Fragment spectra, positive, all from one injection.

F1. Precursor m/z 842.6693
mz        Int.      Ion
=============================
87.0442   252       C4H7O2+
161.1380  125
203.1314  142
227.2029  289
261.2215  147       C18H29O+
273.2025  120
384.3882  147
662.6105  619       C42H80NO4+
663.6071  385       C46H79O2+
664.6157  186
677.4594  125
677.5093  166
680.6176  1000      C42H82NO5+
681.6287  562
682.6286  184       C46H82O3+•
838.6249  197
839.5732  203
840.5900  206
840.6562  263
840.8905  123
841.0742  284
842.6651  123       precursor
Call: Likely formula C48H91NO10 ([M+H]+, ion C48H92NO10+). RT 9.4 min.

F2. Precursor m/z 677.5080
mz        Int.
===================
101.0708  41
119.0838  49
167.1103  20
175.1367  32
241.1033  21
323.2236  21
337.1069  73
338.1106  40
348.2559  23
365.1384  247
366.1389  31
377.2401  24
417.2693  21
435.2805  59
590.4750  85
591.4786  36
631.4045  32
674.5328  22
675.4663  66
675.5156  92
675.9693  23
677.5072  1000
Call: Ion formula probably C37H70N2NaO7+. This scan alone may not settle the call. RT 9.4 min.

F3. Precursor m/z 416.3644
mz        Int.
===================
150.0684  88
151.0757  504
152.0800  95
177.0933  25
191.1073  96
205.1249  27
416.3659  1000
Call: Low-mass fragments fit 151.0757 C9H11O2+. Tentative formulas, best first: C24H51NO2P+ (47% of fragment height). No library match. RT 9.4 min.

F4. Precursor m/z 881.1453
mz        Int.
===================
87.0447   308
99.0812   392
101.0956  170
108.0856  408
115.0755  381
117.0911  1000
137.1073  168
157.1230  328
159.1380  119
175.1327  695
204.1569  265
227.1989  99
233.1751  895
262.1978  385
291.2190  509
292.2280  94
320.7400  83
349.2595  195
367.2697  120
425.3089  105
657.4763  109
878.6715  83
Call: Low-mass fragments fit 159.1380 C9H19O2+, 137.1073 C8H13N2+, 117.0911 C6H13O2+, 115.0755 C6H11O2+, 99.0812 C6H11O+, 87.0447 C4H7O2+. No formula scored well. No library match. RT 9.4 min.

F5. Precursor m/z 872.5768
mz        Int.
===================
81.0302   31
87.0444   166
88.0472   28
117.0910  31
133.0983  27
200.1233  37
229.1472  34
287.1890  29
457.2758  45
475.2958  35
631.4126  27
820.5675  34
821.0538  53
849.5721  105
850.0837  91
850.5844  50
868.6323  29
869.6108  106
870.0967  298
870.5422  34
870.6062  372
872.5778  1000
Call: Low-mass fragments fit 117.0910 C6H13O2+, 87.0444 C4H7O2+. No formula scored well. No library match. RT 9.4 min.

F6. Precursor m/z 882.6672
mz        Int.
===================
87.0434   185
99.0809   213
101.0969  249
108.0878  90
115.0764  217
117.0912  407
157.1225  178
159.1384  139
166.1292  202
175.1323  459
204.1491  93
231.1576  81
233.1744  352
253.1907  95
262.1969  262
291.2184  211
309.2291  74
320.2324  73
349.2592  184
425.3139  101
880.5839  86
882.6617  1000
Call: Low-mass fragments fit 159.1384 C9H19O2+, 157.1225 C9H17O2+, 117.0912 C6H13O2+, 101.0969 C6H13O+, 99.0809 C6H11O+, 87.0434 C4H7O2+. No formula scored well. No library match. RT 9.4 min.

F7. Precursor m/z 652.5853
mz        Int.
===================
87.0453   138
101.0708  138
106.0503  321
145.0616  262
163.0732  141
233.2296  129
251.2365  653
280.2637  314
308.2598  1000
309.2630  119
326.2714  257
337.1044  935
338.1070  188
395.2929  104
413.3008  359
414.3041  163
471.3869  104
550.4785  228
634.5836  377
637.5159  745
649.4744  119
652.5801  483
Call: Ion formula probably C40H78NO5+. RT 9.4 min.

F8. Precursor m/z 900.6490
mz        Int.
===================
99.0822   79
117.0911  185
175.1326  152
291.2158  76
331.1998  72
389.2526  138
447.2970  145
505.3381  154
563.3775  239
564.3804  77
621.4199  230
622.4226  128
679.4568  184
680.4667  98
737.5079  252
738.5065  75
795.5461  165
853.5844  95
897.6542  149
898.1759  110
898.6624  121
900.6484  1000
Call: Low-mass fragments fit 117.0911 C6H13O2+. No formula scored well. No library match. RT 9.3 min.

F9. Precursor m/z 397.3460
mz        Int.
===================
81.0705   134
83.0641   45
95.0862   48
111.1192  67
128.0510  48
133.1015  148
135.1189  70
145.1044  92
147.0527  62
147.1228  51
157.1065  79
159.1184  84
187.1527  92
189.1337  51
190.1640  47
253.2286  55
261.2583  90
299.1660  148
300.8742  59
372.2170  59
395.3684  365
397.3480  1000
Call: Ion formula probably C28H45O+. RT 9.4 min.

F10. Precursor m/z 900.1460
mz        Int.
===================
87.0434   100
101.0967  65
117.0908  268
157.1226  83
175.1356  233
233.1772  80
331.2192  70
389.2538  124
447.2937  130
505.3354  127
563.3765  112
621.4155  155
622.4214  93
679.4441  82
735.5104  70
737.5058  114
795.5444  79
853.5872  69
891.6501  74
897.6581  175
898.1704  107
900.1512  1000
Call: Low-mass fragments fit 157.1226 C9H17O2+, 101.0967 C6H13O+, 87.0434 C4H7O2+. No formula scored well. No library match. RT 9.3 min.

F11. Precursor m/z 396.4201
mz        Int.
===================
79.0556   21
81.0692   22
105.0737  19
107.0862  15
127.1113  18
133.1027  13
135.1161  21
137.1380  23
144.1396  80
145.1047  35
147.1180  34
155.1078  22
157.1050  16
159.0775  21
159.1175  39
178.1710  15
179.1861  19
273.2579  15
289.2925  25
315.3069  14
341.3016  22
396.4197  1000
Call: Ion formula probably C26H54NO+. This scan alone may not settle the call. RT 9.4 min.

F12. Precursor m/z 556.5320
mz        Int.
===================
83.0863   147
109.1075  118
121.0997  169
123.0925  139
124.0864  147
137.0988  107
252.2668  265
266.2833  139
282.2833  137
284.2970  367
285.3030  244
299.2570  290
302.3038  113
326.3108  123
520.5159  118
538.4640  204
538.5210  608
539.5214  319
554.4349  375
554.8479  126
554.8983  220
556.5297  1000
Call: The ion is C34H70NO4+. This scan alone may not settle the call. RT 9.4 min.

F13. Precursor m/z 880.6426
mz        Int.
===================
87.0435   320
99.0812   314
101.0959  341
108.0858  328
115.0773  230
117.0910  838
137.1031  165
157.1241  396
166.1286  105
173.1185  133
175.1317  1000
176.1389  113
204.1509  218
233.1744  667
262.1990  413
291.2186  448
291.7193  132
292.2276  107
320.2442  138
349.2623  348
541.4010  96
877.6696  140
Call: Low-mass fragments fit 117.0910 C6H13O2+, 99.0812 C6H11O+, 87.0435 C4H7O2+. No formula scored well. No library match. RT 9.3 min.

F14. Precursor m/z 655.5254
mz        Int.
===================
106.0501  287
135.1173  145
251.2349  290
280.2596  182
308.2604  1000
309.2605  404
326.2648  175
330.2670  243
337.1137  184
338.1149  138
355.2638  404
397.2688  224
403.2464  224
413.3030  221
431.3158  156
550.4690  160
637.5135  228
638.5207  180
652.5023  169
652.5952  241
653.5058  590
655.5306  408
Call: Ion formula probably C37H71N2O7+. RT 9.4 min.

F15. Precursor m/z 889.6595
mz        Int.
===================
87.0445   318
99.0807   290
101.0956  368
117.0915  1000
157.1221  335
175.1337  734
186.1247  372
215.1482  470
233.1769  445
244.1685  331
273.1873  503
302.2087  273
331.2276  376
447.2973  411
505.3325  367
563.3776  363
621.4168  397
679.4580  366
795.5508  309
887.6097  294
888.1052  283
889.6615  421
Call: Low-mass fragments fit 117.0915 C6H13O2+, 99.0807 C6H11O+, 87.0445 C4H7O2+. No formula scored well. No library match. RT 9.3 min.

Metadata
Organism or sample type: Homo sapiens
Acquired on: maXis
Study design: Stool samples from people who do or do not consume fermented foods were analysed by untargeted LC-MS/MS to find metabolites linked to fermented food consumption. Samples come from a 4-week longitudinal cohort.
Sample metadata: material: feces
Study: Danone fermentation study
Keywords: fecal, fermentation, fermented foods
Repository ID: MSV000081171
